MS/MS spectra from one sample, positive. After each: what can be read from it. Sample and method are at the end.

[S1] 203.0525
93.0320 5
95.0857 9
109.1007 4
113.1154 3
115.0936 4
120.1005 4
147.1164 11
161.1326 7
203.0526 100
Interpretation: Ion formula probably C6H12NaO6+. This scan alone may not settle the call. Retention time: 0.1 min.

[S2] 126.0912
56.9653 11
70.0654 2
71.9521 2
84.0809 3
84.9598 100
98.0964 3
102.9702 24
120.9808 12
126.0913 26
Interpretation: Composition C7H12NO+; not identified further. This scan alone may not settle the call. Some main peaks are unassigned, so the spectrum may be mixed. Retention time: 0.2 min.

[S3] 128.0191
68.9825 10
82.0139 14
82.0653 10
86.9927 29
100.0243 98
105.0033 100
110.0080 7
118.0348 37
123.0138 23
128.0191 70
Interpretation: Reads as magnesium adduct ion (MgC3H6NO3+). Retention time: 0.2 min.

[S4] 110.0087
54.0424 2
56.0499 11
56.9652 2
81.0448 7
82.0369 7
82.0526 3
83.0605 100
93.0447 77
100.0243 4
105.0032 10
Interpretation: Reads as magnesium adduct ion (MgC3H4NO2+). This scan alone may not settle the call. Retention time: 0.2 min.

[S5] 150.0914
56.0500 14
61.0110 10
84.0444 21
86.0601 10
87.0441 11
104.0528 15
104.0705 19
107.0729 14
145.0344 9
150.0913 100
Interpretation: Likely formula C9H11NO ([M+H]+, ion C9H12NO+). Retention time: 0.3 min.

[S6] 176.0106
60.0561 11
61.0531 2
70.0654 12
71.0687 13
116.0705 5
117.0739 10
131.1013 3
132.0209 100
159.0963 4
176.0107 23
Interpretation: Ion formula probably C7H7KNO2+. This ion alone may not settle the call. Retention time: 0.3 min.
Annotated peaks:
- 176.0107 C7H7KNO2+ precursor
- 132.0209 C6H7KN+ loss of CO2

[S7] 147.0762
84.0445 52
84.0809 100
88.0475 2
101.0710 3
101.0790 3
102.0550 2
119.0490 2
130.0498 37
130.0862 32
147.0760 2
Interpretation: Composition C5H11N2O3+; not identified further. Retention time: 0.3 min.

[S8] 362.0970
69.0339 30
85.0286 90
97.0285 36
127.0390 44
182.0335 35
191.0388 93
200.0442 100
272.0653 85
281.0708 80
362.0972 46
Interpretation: Neutral losses: C6H10O5 to 200.0442, C6H12O6 to 182.0335. Small ions: 127.0390 C6H7O3+, 97.0285 C5H5O2+, 85.0286 C4H5O2+, 69.0339 C4H5O+. Retention time: 0.4 min.

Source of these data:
Source given for the study: environmental samples
Mass spectrometer: Q Exactive
This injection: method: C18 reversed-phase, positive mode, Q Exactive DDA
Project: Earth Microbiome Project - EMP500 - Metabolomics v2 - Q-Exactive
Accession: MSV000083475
